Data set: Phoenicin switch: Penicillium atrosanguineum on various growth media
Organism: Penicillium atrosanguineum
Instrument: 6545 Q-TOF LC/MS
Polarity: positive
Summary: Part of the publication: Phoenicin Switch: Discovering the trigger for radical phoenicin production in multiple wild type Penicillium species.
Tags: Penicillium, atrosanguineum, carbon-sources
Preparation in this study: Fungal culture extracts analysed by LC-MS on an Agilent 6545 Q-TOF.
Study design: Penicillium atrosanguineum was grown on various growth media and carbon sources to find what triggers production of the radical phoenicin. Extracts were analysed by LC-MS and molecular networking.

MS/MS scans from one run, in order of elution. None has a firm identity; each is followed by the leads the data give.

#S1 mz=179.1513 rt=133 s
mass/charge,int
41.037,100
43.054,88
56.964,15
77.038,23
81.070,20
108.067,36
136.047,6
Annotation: Low-mass fragments fit 43.054 C3H7+. Formula: undetermined. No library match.

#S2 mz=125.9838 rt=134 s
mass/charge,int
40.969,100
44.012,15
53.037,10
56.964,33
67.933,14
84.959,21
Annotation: Reads as inorganic or metal-containing ion.

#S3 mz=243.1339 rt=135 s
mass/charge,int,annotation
41.038,5,C3H5+
44.049,5,C2H6N+
56.049,8,C3H6N+
69.069,7,C5H9+
77.039,100,C6H5+
84.044,26,C4H6NO+
86.096,11,C5H12N+
91.054,42,C7H7+
93.070,21,C7H9+
103.053,50,C8H7+
121.065,33,C8H9O+
123.092,10,C7H11N2+
Annotation: Ion formula probably C11H19N2O4+. This scan alone may not settle the call.
Chance of each structure for C11H18N2O4 [M+H]+: 3-(5-butan-2-yl-3,6-dioxopiperazin-2-yl)propanoic acid, CCC(C)C1NC(=O)C(CCC(=O)O)NC1=O: 0.10 | something else: 0.90
